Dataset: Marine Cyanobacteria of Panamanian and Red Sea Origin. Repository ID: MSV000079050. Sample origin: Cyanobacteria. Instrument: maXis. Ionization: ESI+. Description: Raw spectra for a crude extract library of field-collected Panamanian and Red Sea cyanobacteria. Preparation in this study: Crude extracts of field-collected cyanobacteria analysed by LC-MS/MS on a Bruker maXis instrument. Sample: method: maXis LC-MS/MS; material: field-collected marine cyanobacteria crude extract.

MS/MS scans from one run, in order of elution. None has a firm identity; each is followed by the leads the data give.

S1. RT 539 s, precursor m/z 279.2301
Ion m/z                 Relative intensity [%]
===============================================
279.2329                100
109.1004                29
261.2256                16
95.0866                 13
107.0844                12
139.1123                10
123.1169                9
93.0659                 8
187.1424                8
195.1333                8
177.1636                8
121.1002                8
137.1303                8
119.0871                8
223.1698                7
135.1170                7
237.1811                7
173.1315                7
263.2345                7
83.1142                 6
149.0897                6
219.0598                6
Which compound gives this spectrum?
Tentative composition C18H31O2+.

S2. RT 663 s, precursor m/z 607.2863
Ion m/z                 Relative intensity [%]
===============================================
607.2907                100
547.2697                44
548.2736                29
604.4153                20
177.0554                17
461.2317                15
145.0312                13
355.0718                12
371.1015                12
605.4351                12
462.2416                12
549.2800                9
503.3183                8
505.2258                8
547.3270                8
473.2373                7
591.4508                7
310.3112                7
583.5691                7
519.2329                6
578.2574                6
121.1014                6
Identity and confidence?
Tentative composition C33H44NaO9+. Estimated probability 0.53.
Peaks: 121.1014 C9H13+; 177.0554 C10H9O3+; 473.2373 C30H33O5+; 607.2907 precursor

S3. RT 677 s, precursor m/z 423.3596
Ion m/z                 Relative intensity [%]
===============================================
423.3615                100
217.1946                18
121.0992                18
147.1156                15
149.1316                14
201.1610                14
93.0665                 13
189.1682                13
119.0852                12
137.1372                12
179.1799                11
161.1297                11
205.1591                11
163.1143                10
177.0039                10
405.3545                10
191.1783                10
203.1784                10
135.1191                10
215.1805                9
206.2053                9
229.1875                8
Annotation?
Tentative composition C30H47O+.

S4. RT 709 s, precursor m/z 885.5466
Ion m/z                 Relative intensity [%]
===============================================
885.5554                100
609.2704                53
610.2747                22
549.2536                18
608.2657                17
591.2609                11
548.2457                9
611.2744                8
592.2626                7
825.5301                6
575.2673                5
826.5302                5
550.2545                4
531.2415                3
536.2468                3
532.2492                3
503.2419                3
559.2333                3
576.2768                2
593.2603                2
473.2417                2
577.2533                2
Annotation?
Tentative composition C55H73N4O6+. Estimated probability 0.62.
Chance of each structure for C55H72N4O6 [M+H]+: CC=C1c2cc3[nH]c4c(c5nc(cc6[nH]c(cc(n2)C1C)c(C(C)=O)c6C)C(C)C5CCC(=O)OCC=C(C)CCCC(C)CCCC(C)CCC=C(C)C)C(C(=O)OC)=C(O)c4c3C (0.22); C=Cc1c(C)c2cc3nc(c4c5[nH]c(cc6nc(cc1[nH]2)C(C)=C6CC)c(C)c5C(=O)C4(O)C(=O)OC)C(CCC(=O)OCC=C(C)CCC=C(C)CCCC(C)CCCC(C)C)C3C (in silico) (0.03); something else (0.75)
Peaks: 531.2415 C33H31N4O3+; 536.2468 C34H34NO5+; 548.2457 C35H34NO5+; 549.2536 C33H33N4O4+; 559.2333 C34H31N4O4+; 575.2673 C35H35N4O4+; 576.2768 C37H38NO5+; 577.2533 C37H37O6+; 591.2609 C35H35N4O5+; 592.2626 C37H38NO6+; 593.2603 C36H37N2O6+; 609.2704 C35H37N4O6+; 825.5301 C53H69N4O4+; 885.5554 precursor

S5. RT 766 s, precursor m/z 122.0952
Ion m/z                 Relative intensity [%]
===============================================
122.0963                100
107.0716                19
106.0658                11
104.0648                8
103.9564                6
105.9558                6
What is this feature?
Tentative composition C8H12N+. Estimated probability 0.52.
Chance of each structure for C8H11N [M+H]+: N,N-Dimethylaniline, CN(C)c1ccccc1 (0.48); something else (0.52)
Peaks: 106.0658 C7H8N+; 122.0963 precursor

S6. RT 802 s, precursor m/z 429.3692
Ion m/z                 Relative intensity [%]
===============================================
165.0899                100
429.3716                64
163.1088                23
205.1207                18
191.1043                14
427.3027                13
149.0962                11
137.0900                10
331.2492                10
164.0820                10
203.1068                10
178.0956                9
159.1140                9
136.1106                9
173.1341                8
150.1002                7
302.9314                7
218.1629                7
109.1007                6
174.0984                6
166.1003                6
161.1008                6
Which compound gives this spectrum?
Tentative composition C29H49O2+. A better scan would help confirm this. Estimated probability 0.90.
Peaks: 109.1007 C8H13+; 149.0962 C10H13O+; 165.0899 C10H13O2+; 173.1341 C13H17+; 203.1068 C13H15O2+; 205.1207 C13H17O2+; 429.3716 precursor
